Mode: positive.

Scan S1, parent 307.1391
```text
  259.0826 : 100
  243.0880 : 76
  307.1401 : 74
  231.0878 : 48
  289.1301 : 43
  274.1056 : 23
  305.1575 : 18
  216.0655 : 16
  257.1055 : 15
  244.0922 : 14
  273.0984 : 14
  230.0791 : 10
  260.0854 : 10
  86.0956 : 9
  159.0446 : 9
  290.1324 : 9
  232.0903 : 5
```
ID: Ion C14H19N4O4+, likely [M+H]+ of C14H18N4O4; structure open. tR 66 s.

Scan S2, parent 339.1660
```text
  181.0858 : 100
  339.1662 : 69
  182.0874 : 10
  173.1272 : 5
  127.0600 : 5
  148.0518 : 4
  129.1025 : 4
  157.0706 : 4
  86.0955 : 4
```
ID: Ion formula probably C15H23N4O5+. tR 93 s.

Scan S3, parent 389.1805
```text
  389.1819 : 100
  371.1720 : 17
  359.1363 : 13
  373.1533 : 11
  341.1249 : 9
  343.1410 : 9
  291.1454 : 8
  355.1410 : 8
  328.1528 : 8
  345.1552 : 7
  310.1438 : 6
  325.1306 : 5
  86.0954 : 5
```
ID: Ion formula probably C19H25N4O5+. tR 246 s.

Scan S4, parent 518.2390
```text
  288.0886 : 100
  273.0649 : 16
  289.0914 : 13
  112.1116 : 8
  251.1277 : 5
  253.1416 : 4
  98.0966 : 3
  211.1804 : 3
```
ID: Small ions: 112.1116 C7H14N+. tR 343 s.

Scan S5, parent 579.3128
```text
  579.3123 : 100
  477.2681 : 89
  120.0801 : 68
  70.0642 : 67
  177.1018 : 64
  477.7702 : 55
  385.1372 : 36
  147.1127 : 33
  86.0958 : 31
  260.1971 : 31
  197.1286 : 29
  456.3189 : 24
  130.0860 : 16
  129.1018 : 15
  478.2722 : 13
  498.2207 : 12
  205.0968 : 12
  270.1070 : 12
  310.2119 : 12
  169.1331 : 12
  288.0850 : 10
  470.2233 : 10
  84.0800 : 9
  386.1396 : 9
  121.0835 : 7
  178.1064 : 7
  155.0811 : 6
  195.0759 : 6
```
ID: Ion formula probably C27H43N6O8+. tR 344 s.

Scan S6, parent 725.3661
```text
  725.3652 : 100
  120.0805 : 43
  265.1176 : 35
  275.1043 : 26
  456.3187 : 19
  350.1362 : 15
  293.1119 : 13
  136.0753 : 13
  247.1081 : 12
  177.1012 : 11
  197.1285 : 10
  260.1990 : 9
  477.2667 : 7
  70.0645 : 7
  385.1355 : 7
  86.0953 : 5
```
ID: Small ions: 136.0753 C8H10NO+, 120.0805 C8H10N+, 70.0645 C4H8N+. Often a marker: 136.0753 (tyrosine immonium), 120.0805 (phenylalanine immonium), 70.0645 (proline immonium); isomers are possible. tR 372 s.

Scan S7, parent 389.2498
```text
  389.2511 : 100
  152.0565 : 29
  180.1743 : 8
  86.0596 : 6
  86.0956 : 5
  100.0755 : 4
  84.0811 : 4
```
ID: Small ions: 100.0755 C5H10NO+, 86.0956 C5H12N+, 86.0596 C4H8NO+, 84.0811 C5H10N+. Often a marker: 86.0956 (leucine or isoleucine immonium); isomers are possible. tR 384 s.

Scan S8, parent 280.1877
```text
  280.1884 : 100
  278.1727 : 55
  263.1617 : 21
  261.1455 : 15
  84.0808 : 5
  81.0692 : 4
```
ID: Precursor loses NH3 to 263.1617. Ion formula probably C14H27NNaO3+. tR 387 s.

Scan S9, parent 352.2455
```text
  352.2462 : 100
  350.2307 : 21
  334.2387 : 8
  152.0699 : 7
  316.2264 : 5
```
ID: Ion formula probably C18H35NNaO4+. Another ion of the same compound would help confirm this. tR 401 s.

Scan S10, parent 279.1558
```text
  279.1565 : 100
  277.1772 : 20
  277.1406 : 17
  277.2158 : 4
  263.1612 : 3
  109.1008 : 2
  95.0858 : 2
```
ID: Composition C14H24NaO4+; not identified further. This scan alone may not settle the call. tR 404 s.

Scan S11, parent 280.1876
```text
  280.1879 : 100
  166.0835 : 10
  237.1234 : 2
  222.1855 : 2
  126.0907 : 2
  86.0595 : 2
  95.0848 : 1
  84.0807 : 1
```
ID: Ion formula probably C14H27NNaO3+. tR 418 s.

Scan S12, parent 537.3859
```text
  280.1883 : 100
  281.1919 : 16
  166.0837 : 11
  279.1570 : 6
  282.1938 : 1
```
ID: Probably Cer 14:1;O2, C14H27NO3, as [2M+Na]+. Another ion of the same compound would help confirm this. tR 421 s.

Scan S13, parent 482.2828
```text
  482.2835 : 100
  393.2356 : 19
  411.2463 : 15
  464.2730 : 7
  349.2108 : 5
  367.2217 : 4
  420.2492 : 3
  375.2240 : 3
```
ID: Ion C22H41N3NaO7+, likely [M+Na]+ of C22H41N3O7; structure open. tR 428 s.

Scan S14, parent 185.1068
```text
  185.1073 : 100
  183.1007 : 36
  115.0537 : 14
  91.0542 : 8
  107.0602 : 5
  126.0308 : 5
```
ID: Precursor loses C6H6 to 107.0602. Ion C12H13N2+, likely [M+H]+ of C12H12N2; structure open. tR 446 s.

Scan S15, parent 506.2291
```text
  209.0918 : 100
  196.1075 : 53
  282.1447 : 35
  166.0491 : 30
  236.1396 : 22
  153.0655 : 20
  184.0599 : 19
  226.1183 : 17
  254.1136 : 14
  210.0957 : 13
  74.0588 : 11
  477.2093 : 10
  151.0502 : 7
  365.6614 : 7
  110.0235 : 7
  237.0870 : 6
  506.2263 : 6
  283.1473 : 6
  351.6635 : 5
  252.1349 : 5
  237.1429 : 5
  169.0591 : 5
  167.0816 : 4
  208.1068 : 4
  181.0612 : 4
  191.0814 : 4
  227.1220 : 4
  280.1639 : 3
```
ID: Small ions: 153.0655 C7H9N2O2+, 110.0235 C5H4NO2+. tR 454 s.

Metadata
Acquired on: impact II
Run type: blank
Method: positive mode, impact II
Project: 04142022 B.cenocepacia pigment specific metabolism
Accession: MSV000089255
